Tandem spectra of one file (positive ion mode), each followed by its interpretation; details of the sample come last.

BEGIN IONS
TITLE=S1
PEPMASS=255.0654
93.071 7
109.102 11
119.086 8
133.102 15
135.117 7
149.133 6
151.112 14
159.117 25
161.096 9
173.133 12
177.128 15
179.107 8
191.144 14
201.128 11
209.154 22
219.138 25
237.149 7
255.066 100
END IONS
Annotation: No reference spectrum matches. No confident formula. Small ions: 93.071 C7H9+. It comes off at 12.4 min.

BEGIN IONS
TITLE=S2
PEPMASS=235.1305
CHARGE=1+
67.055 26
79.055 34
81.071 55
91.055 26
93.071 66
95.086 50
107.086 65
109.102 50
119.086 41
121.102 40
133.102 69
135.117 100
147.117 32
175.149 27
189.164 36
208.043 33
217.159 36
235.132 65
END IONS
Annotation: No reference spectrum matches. Tentative formulas, best first: C12H20NaO3+ (score 0.13, explains 78%). Small ions: 135.117 C10H15+, 121.102 C9H13+, 109.102 C8H13+, 107.086 C8H11+, 95.086 C7H11+, 93.071 C7H9+, 81.071 C6H9+, 79.055 C6H7+, 67.055 C5H7+. It comes off at 12.5 min.

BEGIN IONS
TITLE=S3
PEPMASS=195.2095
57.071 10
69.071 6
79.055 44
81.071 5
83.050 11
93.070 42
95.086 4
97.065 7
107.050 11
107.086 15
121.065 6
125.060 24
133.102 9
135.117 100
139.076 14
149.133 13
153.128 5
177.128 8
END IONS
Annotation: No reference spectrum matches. No confident formula. Small ions: 81.071 C6H9+. It comes off at 12.5 min.

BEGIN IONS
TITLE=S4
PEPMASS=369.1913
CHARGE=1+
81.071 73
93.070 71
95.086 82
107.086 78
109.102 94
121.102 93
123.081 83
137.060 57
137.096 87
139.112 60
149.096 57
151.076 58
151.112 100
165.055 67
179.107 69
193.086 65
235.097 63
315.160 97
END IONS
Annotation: Ion C19H29O7+, likely [M+H]+ of C19H28O7; structure open. (p = 0.85). It comes off at 12.5 min.
Peak assignments: 315.160 C19H23O4+ (3 H2O lost); 235.097 C13H15O4+ (C6H14O3 lost); 193.086 C11H13O3+ (C8H16O4 lost); 179.107 C11H15O2+ (C8H14O5 lost); 165.055 C9H9O3+; 151.112 C10H15O+; 151.076 C9H11O2+; 149.096 C10H13O+; 139.112 C9H15O+; 137.096 C9H13O+; 137.060 C8H9O2+; 123.081 C8H11O+; 121.102 C9H13+; 109.102 C8H13+; 107.086 C8H11+; 95.086 C7H11+; 93.070 C7H9+; 81.071 C6H9+

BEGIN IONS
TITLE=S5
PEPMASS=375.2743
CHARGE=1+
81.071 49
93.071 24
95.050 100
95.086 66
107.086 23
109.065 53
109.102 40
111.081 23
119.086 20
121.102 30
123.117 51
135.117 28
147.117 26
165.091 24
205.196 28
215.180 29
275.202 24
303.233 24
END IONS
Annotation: Ion C20H39O6+, likely [M+H]+ of C20H38O6; structure open. (p = 0.83). It comes off at 12.5 min.
Peak assignments: 303.233 C20H31O2+ (H8O4 lost); 275.202 C18H27O2+ (C2H12O4 lost); 205.196 C15H25+ (C5H14O6 lost); 165.091 C10H13O2+; 147.117 C11H15+; 135.117 C10H15+; 123.117 C9H15+; 121.102 C9H13+; 119.086 C9H11+; 111.081 C7H11O+; 109.102 C8H13+; 109.065 C7H9O+; 107.086 C8H11+; 95.086 C7H11+; 95.050 C6H7O+; 93.071 C7H9+; 81.071 C6H9+

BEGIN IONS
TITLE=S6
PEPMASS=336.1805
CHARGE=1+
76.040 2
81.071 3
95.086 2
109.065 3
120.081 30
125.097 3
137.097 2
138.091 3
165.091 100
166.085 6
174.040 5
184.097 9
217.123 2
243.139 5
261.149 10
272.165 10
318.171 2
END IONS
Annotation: [M+H]+ of C18H25NO5; a weak lead is alpha-CEHC glycine, Cc1c(C)c2c(c(C)c1O)CCC(C)(CCC(=O)NCC(=O)O)O2 or something close to it. (p = 0.50). It comes off at 12.5 min.
Peak assignments: 272.165 C17H22NO2+ (CH2O2 + H2O lost); 261.149 C16H21O3+ (C2H5NO2 lost); 243.139 C16H19O2+ (C2H7NO3 lost); 184.097 C9H14NO3+ (C9H12O2 lost); 174.040 C6H8NO5+ (C12H18 lost); 165.091 C10H13O2+ (C8H13NO3 lost); 120.081 C8H10N+
Chance of each structure for C18H25NO5 [M+H]+: 28% alpha-CEHC glycine, Cc1c(C)c2c(c(C)c1O)CCC(C)(CCC(=O)NCC(=O)O)O2; 72% not listed

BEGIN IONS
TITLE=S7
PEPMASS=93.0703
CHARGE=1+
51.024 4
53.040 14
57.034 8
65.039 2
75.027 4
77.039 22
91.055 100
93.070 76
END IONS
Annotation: The ion is C7H9+. It comes off at 12.5 min.

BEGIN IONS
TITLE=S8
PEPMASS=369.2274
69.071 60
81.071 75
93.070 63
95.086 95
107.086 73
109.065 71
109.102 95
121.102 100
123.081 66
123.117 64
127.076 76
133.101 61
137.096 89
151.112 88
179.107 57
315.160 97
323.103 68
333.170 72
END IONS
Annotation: Ion C20H33O6+, likely [M+H]+ of C20H32O6; structure open. (p = 0.81). It comes off at 12.5 min.
Peak assignments: 179.107 C11H15O2+ (C9H18O4 lost); 151.112 C10H15O+; 137.096 C9H13O+; 133.101 C10H13+; 127.076 C7H11O2+; 123.117 C9H15+; 123.081 C8H11O+; 121.102 C9H13+; 109.102 C8H13+; 109.065 C7H9O+; 107.086 C8H11+; 95.086 C7H11+; 93.070 C7H9+; 81.071 C6H9+; 69.071 C5H9+

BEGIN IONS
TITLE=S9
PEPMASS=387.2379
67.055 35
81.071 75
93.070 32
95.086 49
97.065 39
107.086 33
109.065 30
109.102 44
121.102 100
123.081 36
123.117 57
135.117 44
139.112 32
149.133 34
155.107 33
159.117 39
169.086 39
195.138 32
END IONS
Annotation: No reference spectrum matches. No confident formula. Small ions: 159.117 C12H15+, 149.133 C11H17+, 135.117 C10H15+, 123.117 C9H15+, 121.102 C9H13+, 109.102 C8H13+, 109.065 C7H9O+, 107.086 C8H11+, 97.065 C6H9O+, 95.086 C7H11+, 93.070 C7H9+, 81.071 C6H9+, 67.055 C5H7+. It comes off at 12.5 min.

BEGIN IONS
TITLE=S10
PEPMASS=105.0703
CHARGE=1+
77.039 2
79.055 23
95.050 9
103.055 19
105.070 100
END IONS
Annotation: The ion is C8H9+. It comes off at 12.5 min.

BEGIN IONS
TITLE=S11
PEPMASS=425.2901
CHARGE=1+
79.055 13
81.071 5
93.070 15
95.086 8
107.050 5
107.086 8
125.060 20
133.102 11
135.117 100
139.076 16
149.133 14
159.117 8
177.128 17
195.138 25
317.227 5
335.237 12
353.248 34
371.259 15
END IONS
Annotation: Ion formula probably C24H41O6+. (p = 0.86). It comes off at 12.5 min.
Peak assignments: 371.259 C24H35O3+ (3 H2O lost); 353.248 C24H33O2+ (H8O4 lost); 335.237 C24H31O+ (H10O5 lost); 195.138 C12H19O2+; 177.128 C12H17O+; 159.117 C12H15+; 149.133 C11H17+; 139.076 C8H11O2+; 135.117 C10H15+; 133.102 C10H13+; 125.060 C7H9O2+; 107.086 C8H11+; 107.050 C7H7O+; 95.086 C7H11+; 93.070 C7H9+; 81.071 C6H9+; 79.055 C6H7+
Chance of each structure for C12H20O3 [2M+H]+: 16% cucurbic acid, CCC=CCC1C(O)CCC1CC(=O)O; 84% not listed

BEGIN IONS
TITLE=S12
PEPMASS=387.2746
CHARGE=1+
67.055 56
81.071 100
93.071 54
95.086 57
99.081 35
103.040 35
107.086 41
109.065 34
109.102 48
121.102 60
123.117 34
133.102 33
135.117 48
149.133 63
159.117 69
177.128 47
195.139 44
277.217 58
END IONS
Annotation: A weak lead: MG 18:2;O2, C21H38O6, [M+H]+. (p = 0.51). It comes off at 12.5 min.
Peak assignments: 277.217 C18H29O2+ (C3H10O4 lost); 195.139 C12H19O2+ (C9H20O4 lost); 177.128 C12H17O+; 159.117 C12H15+; 149.133 C11H17+; 135.117 C10H15+; 133.102 C10H13+; 123.117 C9H15+; 121.102 C9H13+; 109.102 C8H13+; 109.065 C7H9O+; 107.086 C8H11+; 103.040 C4H7O3+; 99.081 C6H11O+; 95.086 C7H11+; 93.071 C7H9+; 81.071 C6H9+; 67.055 C5H7+

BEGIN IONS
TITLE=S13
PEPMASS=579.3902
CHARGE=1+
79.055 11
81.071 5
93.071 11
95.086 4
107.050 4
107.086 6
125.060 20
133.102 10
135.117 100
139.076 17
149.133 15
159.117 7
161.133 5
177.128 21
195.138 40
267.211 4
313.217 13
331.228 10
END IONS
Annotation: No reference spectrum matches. Tentative formulas, best first: C33H55O8+ (score 0.86, explains 100%). If right, neutral C33H54O8, [M+H]+. If C33H55O8+: main product ions: 331.228 C21H31O3+, 313.217 C21H29O2+, 195.138 C12H19O2+, 177.128 C12H17O+, 161.133 C12H17+, 159.117 C12H15+, 149.133 C11H17+, 139.076 C8H11O2+, 135.117 C10H15+, 133.102 C10H13+, 125.060 C7H9O2+, 107.086 C8H11+, 107.050 C7H7O+, 93.071 C7H9+, 81.071 C6H9+, 79.055 C6H7+. It comes off at 12.5 min.

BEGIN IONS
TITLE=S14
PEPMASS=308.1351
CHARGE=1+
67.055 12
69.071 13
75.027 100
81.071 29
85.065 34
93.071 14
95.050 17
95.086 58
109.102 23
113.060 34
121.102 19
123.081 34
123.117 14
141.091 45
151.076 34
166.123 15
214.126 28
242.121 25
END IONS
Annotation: Ion formula probably C13H26NO3S2+. (p = 0.56). It comes off at 12.5 min.
Peak assignments: 242.121 C12H20NO2S+ (CH6OS lost); 214.126 C11H20NOS+ (C2H6O2S lost); 166.123 C10H16NO+ (C3H10O2S2 lost); 151.076 C9H11O2+ (C4H15NOS2 lost); 141.091 C8H13O2+ (C5H13NOS2 lost); 123.117 C9H15+ (C4H11NO3S2 lost); 123.081 C8H11O+ (C5H15NO2S2 lost); 121.102 C9H13+ (C4H13NO3S2 lost); 113.060 C6H9O2+ (C7H17NOS2 lost); 109.102 C8H13+ (C5H13NO3S2 lost); 95.086 C7H11+; 95.050 C6H7O+; 93.071 C7H9+; 85.065 C5H9O+; 81.071 C6H9+; 75.027 C3H7S+; 69.071 C5H9+; 67.055 C5H7+

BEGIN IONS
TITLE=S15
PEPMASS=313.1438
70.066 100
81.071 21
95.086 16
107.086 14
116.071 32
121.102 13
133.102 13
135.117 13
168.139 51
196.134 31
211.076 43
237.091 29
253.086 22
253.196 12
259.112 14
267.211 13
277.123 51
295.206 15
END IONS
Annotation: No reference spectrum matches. No confident formula. Neutral losses: 2 H2O to 277.123, 3 H2O to 259.112. Small ions: 135.117 C10H15+, 133.102 C10H13+, 121.102 C9H13+, 116.071 C5H10NO2+, 107.086 C8H11+, 95.086 C7H11+, 81.071 C6H9+, 70.066 C4H8N+. It comes off at 12.5 min.

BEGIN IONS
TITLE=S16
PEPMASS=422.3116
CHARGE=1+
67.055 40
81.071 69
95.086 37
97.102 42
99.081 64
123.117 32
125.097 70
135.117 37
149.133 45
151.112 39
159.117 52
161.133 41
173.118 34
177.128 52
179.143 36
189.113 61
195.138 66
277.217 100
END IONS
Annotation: Likely the lipid MG 18:1;O3 (C21H40O7, [M+NH4]+). (p = 0.83). It comes off at 12.5 min.
Peak assignments: 277.217 C18H29O2+ (C3H15NO5 lost); 195.138 C12H19O2+; 189.113 C9H17O4+; 179.143 C12H19O+; 177.128 C12H17O+; 173.118 C9H17O3+; 161.133 C12H17+; 159.117 C12H15+; 151.112 C10H15O+; 149.133 C11H17+; 135.117 C10H15+; 125.097 C8H13O+; 123.117 C9H15+; 99.081 C6H11O+; 97.102 C7H13+; 95.086 C7H11+; 81.071 C6H9+; 67.055 C5H7+

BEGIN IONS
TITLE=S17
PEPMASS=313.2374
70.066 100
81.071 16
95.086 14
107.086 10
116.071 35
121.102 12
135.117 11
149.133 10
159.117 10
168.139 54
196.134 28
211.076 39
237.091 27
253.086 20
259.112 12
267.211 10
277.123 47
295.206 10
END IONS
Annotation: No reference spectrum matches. No confident formula. Small ions: 149.133 C11H17+, 135.117 C10H15+, 121.102 C9H13+, 107.086 C8H11+, 95.086 C7H11+, 81.071 C6H9+, 70.066 C4H8N+. It comes off at 12.5 min.

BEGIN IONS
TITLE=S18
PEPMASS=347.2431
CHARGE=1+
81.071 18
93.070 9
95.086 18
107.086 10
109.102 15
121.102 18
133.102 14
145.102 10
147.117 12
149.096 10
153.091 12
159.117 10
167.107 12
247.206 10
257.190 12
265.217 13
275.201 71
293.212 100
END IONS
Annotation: Ion C18H35O6+, likely [M+H]+ of C18H34O6; structure open. Class: Fatty Acyls. (p = 0.99). It comes off at 12.6 min.
Peak assignments: 293.212 C18H29O3+ (3 H2O lost); 275.201 C18H27O2+ (H8O4 lost); 265.217 C17H29O2+ (CH6O4 lost); 257.190 C18H25O+ (H10O5 lost); 247.206 C17H27O+ (CH8O5 lost); 167.107 C10H15O2+ (C8H20O4 lost); 159.117 C12H15+ (C6H20O6 lost); 153.091 C9H13O2+ (C9H22O4 lost); 149.096 C10H13O+ (C8H22O5 lost); 147.117 C11H15+; 145.102 C11H13+; 133.102 C10H13+; 121.102 C9H13+; 109.102 C8H13+; 107.086 C8H11+; 95.086 C7H11+; 93.070 C7H9+; 81.071 C6H9+
Chance of each structure for C18H34O6 [M+H]+: 30% Phloionic acid, O=C(O)CCCCCCCC(O)C(O)CCCCCCCC(=O)O; 70% not listed

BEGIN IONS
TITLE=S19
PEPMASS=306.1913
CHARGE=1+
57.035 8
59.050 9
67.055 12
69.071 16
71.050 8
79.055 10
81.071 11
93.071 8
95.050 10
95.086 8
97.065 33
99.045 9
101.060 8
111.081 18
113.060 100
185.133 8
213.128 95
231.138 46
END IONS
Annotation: Ion formula probably C14H28NO6+. (p = 0.59). It comes off at 12.6 min.
Peak assignments: 113.060 C6H9O2+ (C8H19NO4 lost); 111.081 C7H11O+ (C7H17NO5 lost); 101.060 C5H9O2+; 99.045 C5H7O2+; 97.065 C6H9O+; 95.086 C7H11+; 95.050 C6H7O+; 93.071 C7H9+; 81.071 C6H9+; 79.055 C6H7+; 71.050 C4H7O+; 69.071 C5H9+; 67.055 C5H7+; 59.050 C3H7O+; 57.035 C3H5O+

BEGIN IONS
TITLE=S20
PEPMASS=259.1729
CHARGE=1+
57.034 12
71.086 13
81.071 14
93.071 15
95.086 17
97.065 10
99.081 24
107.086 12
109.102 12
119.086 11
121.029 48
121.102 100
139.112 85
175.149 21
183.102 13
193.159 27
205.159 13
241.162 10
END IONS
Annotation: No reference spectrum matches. Tentative formulas, best first: C14H27O2S+ (score 0.69, explains 96%). If C14H27O2S+: peaks explained: 241.162 C14H25OS+, 205.159 C14H21O+, 193.159 C13H21O+, 175.149 C13H19+, 139.112 C9H15O+, 121.102 C9H13+, 119.086 C9H11+, 109.102 C8H13+, 107.086 C8H11+, 99.081 C6H11O+, 97.065 C6H9O+, 95.086 C7H11+, 93.071 C7H9+, 81.071 C6H9+, 71.086 C5H11+, 57.034 C3H5O+. It comes off at 12.6 min.

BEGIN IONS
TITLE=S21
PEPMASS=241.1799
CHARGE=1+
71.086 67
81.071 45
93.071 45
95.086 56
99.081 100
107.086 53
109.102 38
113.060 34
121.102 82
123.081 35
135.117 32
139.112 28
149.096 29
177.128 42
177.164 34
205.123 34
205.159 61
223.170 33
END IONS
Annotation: A weak lead: FA 14:2;O, C14H24O3, [M+H]+. (p = 0.55). It comes off at 12.6 min.
Peak assignments: 223.170 C14H23O2+ (H2O lost); 205.159 C14H21O+ (2 H2O lost); 177.164 C13H21+ (CH2O2 + H2O lost); 177.128 C12H17O+ (C2H8O2 lost); 139.112 C9H15O+ (C5H10O2 lost); 135.117 C10H15+ (C4H10O3 lost); 123.081 C8H11O+ (C6H14O2 lost); 121.102 C9H13+ (C5H12O3 lost); 113.060 C6H9O2+ (C8H16O lost); 109.102 C8H13+ (C6H12O3 lost); 107.086 C8H11+ (C6H14O3 lost); 99.081 C6H11O+ (C8H14O2 lost); 95.086 C7H11+ (C7H14O3 lost); 93.071 C7H9+ (C7H16O3 lost); 81.071 C6H9+ (C8H16O3 lost); 71.086 C5H11+ (C9H14O3 lost)

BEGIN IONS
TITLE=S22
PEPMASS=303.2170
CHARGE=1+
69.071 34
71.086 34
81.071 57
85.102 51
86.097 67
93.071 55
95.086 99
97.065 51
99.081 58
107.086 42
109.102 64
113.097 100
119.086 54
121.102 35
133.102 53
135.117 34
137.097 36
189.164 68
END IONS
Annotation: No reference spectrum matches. No confident formula. Small ions: 113.097 C7H13O+, 109.102 C8H13+, 99.081 C6H11O+, 97.065 C6H9O+, 95.086 C7H11+, 93.071 C7H9+, 86.097 C5H12N+, 85.102 C6H13+, 81.071 C6H9+, 71.086 C5H11+, 69.071 C5H9+. It comes off at 12.6 min.

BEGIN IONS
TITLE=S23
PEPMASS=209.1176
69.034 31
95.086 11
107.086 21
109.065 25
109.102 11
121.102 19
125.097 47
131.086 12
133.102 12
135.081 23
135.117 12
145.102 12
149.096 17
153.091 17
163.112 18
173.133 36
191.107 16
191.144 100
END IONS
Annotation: The ion is C12H17O3+. (p = 1.00). It comes off at 12.6 min.
Peak assignments: 191.107 C12H15O2+ (H2O lost); 163.112 C11H15O+ (CH2O2 lost); 153.091 C9H13O2+ (C3H4O lost); 149.096 C10H13O+ (C2H4O2 lost); 145.102 C11H13+ (CH2O2 + H2O lost); 135.117 C10H15+ (C2H2O3 lost); 135.081 C9H11O+ (C3H6O2 lost); 133.102 C10H13+ (C2H4O3 lost); 131.086 C10H11+ (C2H6O3 lost); 125.097 C8H13O+ (C4H4O2 lost); 121.102 C9H13+ (C3H4O3 lost); 109.102 C8H13+ (C4H4O3 lost); 109.065 C7H9O+ (C5H8O2 lost); 107.086 C8H11+ (C4H6O3 lost); 95.086 C7H11+ (C5H6O3 lost); 69.034 C4H5O+ (C8H12O2 lost)

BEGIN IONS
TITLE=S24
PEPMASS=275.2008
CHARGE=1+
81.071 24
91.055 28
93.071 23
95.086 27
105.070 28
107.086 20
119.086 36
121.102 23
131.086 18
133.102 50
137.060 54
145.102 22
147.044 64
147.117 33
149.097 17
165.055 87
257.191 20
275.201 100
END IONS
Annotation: The ion is C18H27O2+. (p = 0.99). It comes off at 12.6 min.
Peak assignments: 275.201 C18H27O2+ (precursor); 257.191 C18H25O+ (H2O lost); 149.097 C10H13O+ (C8H14O lost); 147.117 C11H15+ (C7H12O2 lost); 147.044 C9H7O2+ (C9H20 lost); 145.102 C11H13+ (C7H14O2 lost); 137.060 C8H9O2+ (C10H18 lost); 133.102 C10H13+ (C8H14O2 lost); 131.086 C10H11+ (C8H16O2 lost); 121.102 C9H13+ (C9H14O2 lost); 119.086 C9H11+ (C9H16O2 lost); 107.086 C8H11+ (C10H16O2 lost); 105.070 C8H9+ (C10H18O2 lost); 95.086 C7H11+ (C11H16O2 lost); 93.071 C7H9+ (C11H18O2 lost); 91.055 C7H7+ (C11H20O2 lost); 81.071 C6H9+ (C12H18O2 lost)

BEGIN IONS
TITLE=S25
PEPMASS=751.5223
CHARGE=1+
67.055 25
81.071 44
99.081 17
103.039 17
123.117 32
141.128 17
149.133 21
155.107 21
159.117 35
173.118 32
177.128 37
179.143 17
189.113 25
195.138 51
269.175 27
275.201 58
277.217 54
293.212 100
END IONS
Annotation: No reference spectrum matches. Tentative formulas, best first: C39H75O13+ (score 0.45, explains 100%). Small ions: 159.117 C12H15+, 149.133 C11H17+, 123.117 C9H15+, 103.039 C4H7O3+, 99.081 C6H11O+, 81.071 C6H9+, 67.055 C5H7+. It comes off at 12.6 min.

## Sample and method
Organism or sample type: Mus musculus
Mass spectrometer: Q-Exactive
Study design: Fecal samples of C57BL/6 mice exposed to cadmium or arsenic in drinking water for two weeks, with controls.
Sample metadata: time: 2 weeks exposure; material: feces; strain: C57BL/6; medium: drinking water; method: nanoLC Q-Exactive positive DDA
Dataset: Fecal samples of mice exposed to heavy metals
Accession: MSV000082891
